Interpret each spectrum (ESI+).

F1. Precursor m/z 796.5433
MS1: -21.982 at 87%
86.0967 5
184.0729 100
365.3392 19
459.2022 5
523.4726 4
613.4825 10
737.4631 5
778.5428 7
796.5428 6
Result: Ion C44H79NO9P+, likely [M+H]+ of C44H78NO9P; structure open. Elutes at 376 s. Energy setting: 25.
Peak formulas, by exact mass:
86.0967 = C5H12N+
184.0729 = C5H15NO4P+
796.5428 = C44H79NO9P+ precursor

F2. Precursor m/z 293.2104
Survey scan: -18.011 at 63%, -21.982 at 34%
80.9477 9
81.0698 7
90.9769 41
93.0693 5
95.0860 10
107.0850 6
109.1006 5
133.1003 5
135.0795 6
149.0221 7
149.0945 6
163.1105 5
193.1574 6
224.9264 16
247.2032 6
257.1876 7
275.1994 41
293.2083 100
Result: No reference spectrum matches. Formula: undetermined. Small ions: 95.0860 C7H11+, 81.0698 C6H9+. Elutes at 382 s. Energy setting: 25.

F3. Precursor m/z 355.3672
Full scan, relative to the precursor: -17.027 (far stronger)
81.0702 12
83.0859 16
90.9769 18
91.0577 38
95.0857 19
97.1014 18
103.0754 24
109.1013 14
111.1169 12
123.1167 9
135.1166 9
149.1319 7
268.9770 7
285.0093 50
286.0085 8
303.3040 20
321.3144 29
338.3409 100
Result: Tentative composition C22H47N2O+. Elutes at 372 s. Energy setting: 25.
Peak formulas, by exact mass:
81.0702 = C6H9+
83.0859 = C6H11+
95.0857 = C7H11+
97.1014 = C7H13+
109.1013 = C8H13+
111.1169 = C8H15+
123.1167 = C9H15+
135.1166 = C10H15+
149.1319 = C11H17+
338.3409 = C22H44NO+ (loss of NH3)

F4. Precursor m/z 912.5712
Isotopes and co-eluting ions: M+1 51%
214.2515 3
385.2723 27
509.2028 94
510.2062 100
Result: Tentative composition C52H83NO10P+. Elutes at 378 s. Energy setting: 25.

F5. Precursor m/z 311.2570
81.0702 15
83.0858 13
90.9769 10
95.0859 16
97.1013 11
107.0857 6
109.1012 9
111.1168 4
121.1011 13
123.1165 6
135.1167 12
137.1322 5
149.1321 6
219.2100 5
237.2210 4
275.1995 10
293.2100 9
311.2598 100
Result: Tentatively the lipid MG 16:1 (C19H36O4, [M+H-H2O]+). Elutes at 376 s. Energy setting: 25.
Peak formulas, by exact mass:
81.0702 = C6H9+
83.0858 = C6H11+
95.0859 = C7H11+
97.1013 = C7H13+
107.0857 = C8H11+
109.1012 = C8H13+
111.1168 = C8H15+
121.1011 = C9H13+ (loss of C10H22O3)
123.1165 = C9H15+ (loss of C10H20O3)
135.1167 = C10H15+ (loss of C9H20O3)
137.1322 = C10H17+ (loss of C9H18O3)
149.1321 = C11H17+ (loss of C8H18O3)
219.2100 = C16H27+ (loss of C3H8O3)
237.2210 = C16H29O+ (loss of C3H6O2)
311.2598 = C19H35O3+ precursor

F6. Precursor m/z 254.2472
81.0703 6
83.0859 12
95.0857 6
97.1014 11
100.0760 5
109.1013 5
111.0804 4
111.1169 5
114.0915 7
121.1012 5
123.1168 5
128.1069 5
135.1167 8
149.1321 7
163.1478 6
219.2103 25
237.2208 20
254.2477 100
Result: Ion C16H32NO+, likely [M+H]+ of C16H31NO; structure open. Class: Fatty Acyls. Elutes at 372 s. Energy setting: 25.
Peak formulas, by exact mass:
81.0703 = C6H9+ (loss of C10H23NO)
83.0859 = C6H11+ (loss of C10H21NO)
95.0857 = C7H11+ (loss of C9H21NO)
97.1014 = C7H13+ (loss of C9H19NO)
100.0760 = C5H10NO+ (loss of C11H22)
109.1013 = C8H13+ (loss of C8H19NO)
111.0804 = C7H11O+ (loss of C9H21N)
111.1169 = C8H15+ (loss of C8H17NO)
114.0915 = C6H12NO+ (loss of C10H20)
121.1012 = C9H13+ (loss of C7H19NO)
123.1168 = C9H15+ (loss of C7H17NO)
128.1069 = C7H14NO+ (loss of C9H18)
135.1167 = C10H15+ (loss of C6H17NO)
219.2103 = C16H27+ (loss of H2O + NH3)
237.2208 = C16H29O+ (loss of NH3)
254.2477 = C16H32NO+ precursor

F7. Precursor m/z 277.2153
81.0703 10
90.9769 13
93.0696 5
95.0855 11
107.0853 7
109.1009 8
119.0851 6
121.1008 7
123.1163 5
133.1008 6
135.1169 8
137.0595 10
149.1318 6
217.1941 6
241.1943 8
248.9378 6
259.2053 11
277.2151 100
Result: Ion formula C18H29O2+; adduct and structure open. Elutes at 374 s. Energy setting: 25.
Peak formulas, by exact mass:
81.0703 = C6H9+ (loss of C12H20O2)
93.0696 = C7H9+ (loss of C11H20O2)
95.0855 = C7H11+ (loss of C11H18O2)
107.0853 = C8H11+ (loss of C10H18O2)
109.1009 = C8H13+ (loss of C10H16O2)
119.0851 = C9H11+ (loss of C9H18O2)
121.1008 = C9H13+ (loss of C9H16O2)
123.1163 = C9H15+ (loss of C9H14O2)
133.1008 = C10H13+ (loss of C8H16O2)
135.1169 = C10H15+ (loss of C8H14O2)
137.0595 = C8H9O2+ (loss of C10H20)
149.1318 = C11H17+ (loss of C7H12O2)
241.1943 = C18H25+ (loss of 2 H2O)
259.2053 = C18H27O+ (loss of H2O)
277.2151 = C18H29O2+ precursor

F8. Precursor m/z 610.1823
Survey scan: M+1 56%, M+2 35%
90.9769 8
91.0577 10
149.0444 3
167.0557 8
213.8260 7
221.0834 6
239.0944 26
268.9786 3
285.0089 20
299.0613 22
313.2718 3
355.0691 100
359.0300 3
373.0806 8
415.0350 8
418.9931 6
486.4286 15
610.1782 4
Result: Likely siloxane background ion. Elutes at 382 s. Energy setting: 25.

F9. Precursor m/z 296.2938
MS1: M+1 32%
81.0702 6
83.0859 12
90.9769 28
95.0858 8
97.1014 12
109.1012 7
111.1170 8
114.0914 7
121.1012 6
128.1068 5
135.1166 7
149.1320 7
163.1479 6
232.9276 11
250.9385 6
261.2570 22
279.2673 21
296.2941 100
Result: Tentative composition C19H38NO+. Elutes at 372 s. Energy setting: 25.
Peak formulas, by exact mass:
81.0702 = C6H9+
83.0859 = C6H11+
95.0858 = C7H11+
97.1014 = C7H13+ (loss of C12H25NO)
109.1012 = C8H13+ (loss of C11H25NO)
111.1170 = C8H15+ (loss of C11H23NO)
114.0914 = C6H12NO+ (loss of C13H26)
121.1012 = C9H13+ (loss of C10H25NO)
128.1068 = C7H14NO+ (loss of C12H24)
135.1166 = C10H15+ (loss of C9H23NO)
149.1320 = C11H17+ (loss of C8H21NO)
261.2570 = C19H33+ (loss of H2O + NH3)
296.2941 = C19H38NO+ precursor

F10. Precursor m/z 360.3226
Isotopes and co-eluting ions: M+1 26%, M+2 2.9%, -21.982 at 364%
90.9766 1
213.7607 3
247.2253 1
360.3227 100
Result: Ion formula C22H43NNaO+; adduct and structure open. This ion alone may not settle the call. Elutes at 380 s. Energy setting: 25.

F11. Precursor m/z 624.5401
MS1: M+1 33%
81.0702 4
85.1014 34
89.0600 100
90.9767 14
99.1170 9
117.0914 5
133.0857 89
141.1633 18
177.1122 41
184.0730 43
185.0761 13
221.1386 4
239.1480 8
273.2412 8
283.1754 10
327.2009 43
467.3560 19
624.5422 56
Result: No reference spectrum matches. Formula: undetermined. Small ions: 141.1633 C10H21+, 133.0857 C6H13O3+, 117.0914 C6H13O2+, 99.1170 C7H15+, 89.0600 C4H9O2+, 85.1014 C6H13+. Elutes at 382 s. Energy setting: 25.

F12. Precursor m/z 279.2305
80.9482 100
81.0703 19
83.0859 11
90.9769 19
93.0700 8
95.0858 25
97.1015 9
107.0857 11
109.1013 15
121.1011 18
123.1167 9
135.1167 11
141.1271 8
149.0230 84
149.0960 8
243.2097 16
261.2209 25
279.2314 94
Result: Ion formula C18H31O2+; adduct and structure open. Elutes at 376 s. Energy setting: 25.

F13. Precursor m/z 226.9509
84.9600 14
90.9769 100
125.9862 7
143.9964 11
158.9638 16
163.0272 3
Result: Likely inorganic or metal-containing ion. Elutes at 377 s. Energy setting: 25.

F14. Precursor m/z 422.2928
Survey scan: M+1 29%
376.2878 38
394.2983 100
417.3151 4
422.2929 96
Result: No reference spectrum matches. Candidate ion formulas, none certain: C21H44NO5S+ 0.53. If right, neutral C21H43NO5S, [M+H]+. Assuming C21H44NO5S+: fragments: 394.2983 C20H44NO4S+, 376.2878 C20H42NO3S+. Neutral losses: CO to 394.2983, CH2O2 to 376.2878. Elutes at 376 s. Energy setting: 25.

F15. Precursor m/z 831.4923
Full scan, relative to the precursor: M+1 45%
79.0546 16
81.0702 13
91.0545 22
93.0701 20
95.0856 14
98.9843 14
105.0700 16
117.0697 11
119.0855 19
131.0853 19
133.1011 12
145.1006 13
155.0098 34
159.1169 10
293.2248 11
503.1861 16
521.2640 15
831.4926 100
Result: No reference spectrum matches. Formula: undetermined. Small ions: 159.1169 C12H15+, 133.1011 C10H13+, 131.0853 C10H11+, 119.0855 C9H11+, 117.0697 C9H9+, 105.0700 C8H9+, 95.0856 C7H11+, 93.0701 C7H9+, 91.0545 C7H7+, 81.0702 C6H9+, 79.0546 C6H7+. Elutes at 375 s. Energy setting: 25.

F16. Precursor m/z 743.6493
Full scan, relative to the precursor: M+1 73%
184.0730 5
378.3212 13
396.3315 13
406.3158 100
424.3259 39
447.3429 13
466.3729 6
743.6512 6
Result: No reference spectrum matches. Candidate ion formulas, none certain: C43H87N2O7+ 0.53. Assuming C43H87N2O7+: fragments: 466.3729 C24H52NO7+, 447.3429 C23H47N2O6+, 424.3259 C21H46NO7+, 406.3158 C21H44NO6+, 378.3212 C20H44NO5+. Elutes at 372 s. Energy setting: 25.

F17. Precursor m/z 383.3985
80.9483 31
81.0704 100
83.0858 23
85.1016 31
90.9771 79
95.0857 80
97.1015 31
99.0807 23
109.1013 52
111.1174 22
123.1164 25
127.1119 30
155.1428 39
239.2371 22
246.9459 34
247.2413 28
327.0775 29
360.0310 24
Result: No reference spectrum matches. Formula: undetermined. Small ions: 155.1428 C10H19O+, 127.1119 C8H15O+, 123.1164 C9H15+, 109.1013 C8H13+, 99.0807 C6H11O+, 97.1015 C7H13+, 95.0857 C7H11+, 85.1016 C6H13+, 83.0858 C6H11+, 81.0704 C6H9+. Elutes at 376 s. Energy setting: 25.

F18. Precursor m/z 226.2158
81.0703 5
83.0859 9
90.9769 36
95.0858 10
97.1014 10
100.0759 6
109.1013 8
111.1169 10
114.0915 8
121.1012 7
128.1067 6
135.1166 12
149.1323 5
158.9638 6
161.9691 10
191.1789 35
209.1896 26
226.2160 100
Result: Tentative composition C14H28NO+. Elutes at 373 s. Energy setting: 25.
Peak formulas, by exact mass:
81.0703 = C6H9+ (loss of C8H19NO)
83.0859 = C6H11+ (loss of C8H17NO)
95.0858 = C7H11+ (loss of C7H17NO)
97.1014 = C7H13+ (loss of C7H15NO)
100.0759 = C5H10NO+ (loss of C9H18)
109.1013 = C8H13+ (loss of C6H15NO)
111.1169 = C8H15+ (loss of C6H13NO)
114.0915 = C6H12NO+ (loss of C8H16)
121.1012 = C9H13+ (loss of C5H15NO)
128.1067 = C7H14NO+ (loss of C7H14)
149.1323 = C11H17+ (loss of C3H11NO)
191.1789 = C14H23+ (loss of H2O + NH3)
209.1896 = C14H25O+ (loss of NH3)
226.2160 = C14H28NO+ precursor

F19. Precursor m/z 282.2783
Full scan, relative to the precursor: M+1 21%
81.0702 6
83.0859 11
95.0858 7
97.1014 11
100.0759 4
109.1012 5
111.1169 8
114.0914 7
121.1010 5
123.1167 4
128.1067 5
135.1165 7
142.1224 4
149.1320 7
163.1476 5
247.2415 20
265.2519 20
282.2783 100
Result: Tentatively the lipid FA 18:1 amide (C18H35NO, [M+H]+). Elutes at 373 s. Energy setting: 25.
Peak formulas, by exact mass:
81.0702 = C6H9+
83.0859 = C6H11+ (loss of C12H25NO)
95.0858 = C7H11+ (loss of C11H25NO)
97.1014 = C7H13+ (loss of C11H23NO)
100.0759 = C5H10NO+ (loss of C13H26)
109.1012 = C8H13+ (loss of C10H23NO)
111.1169 = C8H15+ (loss of C10H21NO)
114.0914 = C6H12NO+ (loss of C12H24)
121.1010 = C9H13+ (loss of C9H23NO)
123.1167 = C9H15+ (loss of C9H21NO)
128.1067 = C7H14NO+ (loss of C11H22)
135.1165 = C10H15+ (loss of C8H21NO)
142.1224 = C8H16NO+ (loss of C10H20)
149.1320 = C11H17+ (loss of C7H19NO)
247.2415 = C18H31+ (loss of H2O + NH3)
265.2519 = C18H33O+ (loss of NH3)
282.2783 = C18H36NO+ precursor

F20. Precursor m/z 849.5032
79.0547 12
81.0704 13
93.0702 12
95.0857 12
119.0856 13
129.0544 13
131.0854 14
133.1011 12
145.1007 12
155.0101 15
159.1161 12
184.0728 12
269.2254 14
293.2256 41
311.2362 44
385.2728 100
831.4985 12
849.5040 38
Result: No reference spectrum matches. Formula: undetermined. Small ions: 133.1011 C10H13+, 131.0854 C10H11+, 129.0544 C6H9O3+, 119.0856 C9H11+, 95.0857 C7H11+, 93.0702 C7H9+, 81.0704 C6H9+, 79.0547 C6H7+. Elutes at 374 s. Energy setting: 25.

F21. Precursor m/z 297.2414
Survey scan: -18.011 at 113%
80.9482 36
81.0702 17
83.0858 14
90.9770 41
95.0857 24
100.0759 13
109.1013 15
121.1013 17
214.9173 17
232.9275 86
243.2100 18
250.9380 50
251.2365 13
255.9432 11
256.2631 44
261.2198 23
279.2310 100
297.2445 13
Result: Ion formula C18H33O3+; adduct and structure open. Elutes at 378 s. Energy setting: 25.

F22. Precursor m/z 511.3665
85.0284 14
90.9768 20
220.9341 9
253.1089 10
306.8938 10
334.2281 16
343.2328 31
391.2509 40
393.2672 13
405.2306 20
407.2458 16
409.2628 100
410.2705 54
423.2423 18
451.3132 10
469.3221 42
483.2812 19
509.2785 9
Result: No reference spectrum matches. Formula: undetermined. Neutral losses: C3H6 to 469.3221. Small ions: 85.0284 C4H5O2+. Elutes at 373 s. Energy setting: 25.

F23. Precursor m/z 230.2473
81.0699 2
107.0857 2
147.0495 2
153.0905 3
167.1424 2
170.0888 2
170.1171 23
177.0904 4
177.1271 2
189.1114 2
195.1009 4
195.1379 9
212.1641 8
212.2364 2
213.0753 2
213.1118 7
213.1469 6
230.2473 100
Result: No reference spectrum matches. Formula: undetermined. Elutes at 374 s. Energy setting: 25.

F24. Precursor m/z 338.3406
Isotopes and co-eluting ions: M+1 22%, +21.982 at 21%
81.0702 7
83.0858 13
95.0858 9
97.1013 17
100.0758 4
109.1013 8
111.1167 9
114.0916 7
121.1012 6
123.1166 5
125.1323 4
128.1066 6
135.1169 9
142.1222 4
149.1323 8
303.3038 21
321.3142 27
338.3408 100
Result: Ion formula C22H44NO+; adduct and structure open. Class: Fatty Acyls. Elutes at 377 s. Energy setting: 25.
Peak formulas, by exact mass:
81.0702 = C6H9+
83.0858 = C6H11+
95.0858 = C7H11+
97.1013 = C7H13+
100.0758 = C5H10NO+
109.1013 = C8H13+
111.1167 = C8H15+
114.0916 = C6H12NO+
121.1012 = C9H13+
123.1166 = C9H15+
125.1323 = C9H17+
128.1066 = C7H14NO+
135.1169 = C10H15+
142.1222 = C8H16NO+ (loss of C14H28)
149.1323 = C11H17+ (loss of C11H27NO)
303.3038 = C22H39+ (loss of H2O + NH3)
338.3408 = C22H44NO+ precursor

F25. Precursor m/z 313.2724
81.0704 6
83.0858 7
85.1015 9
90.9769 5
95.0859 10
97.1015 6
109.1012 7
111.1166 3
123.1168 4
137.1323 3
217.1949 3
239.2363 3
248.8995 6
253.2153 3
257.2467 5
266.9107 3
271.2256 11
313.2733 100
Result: Ion formula C19H37O3+; adduct and structure open. Elutes at 374 s. Energy setting: 25.
Peak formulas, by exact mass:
81.0704 = C6H9+
83.0858 = C6H11+
85.1015 = C6H13+
95.0859 = C7H11+
97.1015 = C7H13+
109.1012 = C8H13+
111.1166 = C8H15+
123.1168 = C9H15+ (loss of C10H22O3)
137.1323 = C10H17+ (loss of C9H20O3)
217.1949 = C16H25+ (loss of C3H12O3)
239.2363 = C16H31O+ (loss of C3H6O2)
257.2467 = C16H33O2+ (loss of C3H4O)
313.2733 = C19H37O3+ precursor

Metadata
Organism or sample type: Homo sapiens
Mass spectrometer: ABI Sciex 6600 TripleTOF
Run details: material: Cultured cells; genotype: wild type; strain: PLC/PRF/5 (PLC) hepatocellular carcinoma cell line; chromatography: HILIC; ACQUITY UPLC BEH Amide (100 x 2.1mm,1.7um)
Title: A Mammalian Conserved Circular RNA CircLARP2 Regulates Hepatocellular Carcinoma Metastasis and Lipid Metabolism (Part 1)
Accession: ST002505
